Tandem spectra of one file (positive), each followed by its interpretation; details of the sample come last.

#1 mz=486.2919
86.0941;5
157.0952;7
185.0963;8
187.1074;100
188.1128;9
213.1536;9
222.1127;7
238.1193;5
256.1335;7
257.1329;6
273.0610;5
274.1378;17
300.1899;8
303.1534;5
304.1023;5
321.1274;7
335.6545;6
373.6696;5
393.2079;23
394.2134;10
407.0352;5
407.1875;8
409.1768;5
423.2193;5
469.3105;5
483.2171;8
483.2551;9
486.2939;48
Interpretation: Tentative composition C22H40N5O7+. RT 148 s.
Structure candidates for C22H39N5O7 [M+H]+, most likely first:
- CC(C)CC(NC(=O)C(N)C(C)C)C(=O)NC(CO)C(=O)N1CCCC1C(=O)NC(C)C(=O)O, p=0.10
- not listed, p=0.90
Assigned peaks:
- m/z 486.2939 C22H40N5O7+ (precursor)
- m/z 303.1534 C13H23N2O6+
- m/z 300.1899 C14H26N3O4+
- m/z 274.1378 C11H20N3O5+
- m/z 256.1335 C16H18NO2+
- m/z 222.1127 C12H16NO3+
- m/z 187.1074 C8H15N2O3+
- m/z 185.0963 C13H13O+

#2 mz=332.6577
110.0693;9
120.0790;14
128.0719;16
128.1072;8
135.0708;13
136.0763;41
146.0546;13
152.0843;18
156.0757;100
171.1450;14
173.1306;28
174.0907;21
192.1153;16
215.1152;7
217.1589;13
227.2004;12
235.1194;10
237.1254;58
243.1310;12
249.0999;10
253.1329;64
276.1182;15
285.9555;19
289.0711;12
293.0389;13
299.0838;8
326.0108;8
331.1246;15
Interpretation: Low-mass fragments fit 128.1072 C7H14NO+. No formula scored well. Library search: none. RT 170 s.

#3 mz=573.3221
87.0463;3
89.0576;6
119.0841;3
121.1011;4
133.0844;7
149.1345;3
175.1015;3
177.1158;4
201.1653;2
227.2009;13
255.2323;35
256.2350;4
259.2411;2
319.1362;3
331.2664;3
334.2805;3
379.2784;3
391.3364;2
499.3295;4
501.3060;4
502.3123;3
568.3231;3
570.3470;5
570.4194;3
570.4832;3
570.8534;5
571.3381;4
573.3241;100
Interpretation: Low-mass fragments fit 121.1011 C9H13+. No formula scored well. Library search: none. RT 404 s.

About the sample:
Organism or sample type: Homo sapiens
Acquired on: maXis
Study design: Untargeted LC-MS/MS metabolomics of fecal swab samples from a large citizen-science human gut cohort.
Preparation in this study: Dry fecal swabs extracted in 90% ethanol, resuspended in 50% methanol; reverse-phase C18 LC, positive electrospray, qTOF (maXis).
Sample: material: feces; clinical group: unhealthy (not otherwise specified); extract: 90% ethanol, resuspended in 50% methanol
Title: AmericanGut3K dataset
Tags: Fecal
